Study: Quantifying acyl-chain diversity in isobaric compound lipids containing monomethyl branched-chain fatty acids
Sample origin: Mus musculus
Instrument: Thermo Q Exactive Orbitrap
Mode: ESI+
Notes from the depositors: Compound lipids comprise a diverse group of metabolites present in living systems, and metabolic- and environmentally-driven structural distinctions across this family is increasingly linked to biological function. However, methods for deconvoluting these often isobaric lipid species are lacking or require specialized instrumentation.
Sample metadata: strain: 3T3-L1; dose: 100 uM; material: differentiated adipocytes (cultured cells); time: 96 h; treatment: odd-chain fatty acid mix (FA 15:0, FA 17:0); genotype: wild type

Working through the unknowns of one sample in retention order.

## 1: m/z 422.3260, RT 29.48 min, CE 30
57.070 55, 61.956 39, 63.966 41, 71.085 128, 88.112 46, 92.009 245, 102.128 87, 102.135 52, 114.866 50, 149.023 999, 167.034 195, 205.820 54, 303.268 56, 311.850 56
Likely formula C25H40O4 ([M+NH4]+, ion C25H44NO4+). Likely class: Benzene and substituted derivatives.
Annotated peaks: 57.070 C4H9+; 71.085 C5H11+; 149.023 C8H5O3+; 167.034 C8H7O4+; 303.268 C21H35O+

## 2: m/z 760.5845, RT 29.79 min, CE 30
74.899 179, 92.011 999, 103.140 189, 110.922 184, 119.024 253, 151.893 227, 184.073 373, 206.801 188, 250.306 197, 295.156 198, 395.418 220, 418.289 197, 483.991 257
Likely formula C42H82NO8P ([M+H]+, ion C42H83NO8P+).

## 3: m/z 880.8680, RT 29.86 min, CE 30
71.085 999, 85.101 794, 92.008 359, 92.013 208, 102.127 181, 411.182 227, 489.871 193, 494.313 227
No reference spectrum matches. No confident formula. Fragments with one fitting formula: 102.127 C6H16N+, 85.101 C6H13+, 71.085 C5H11+.
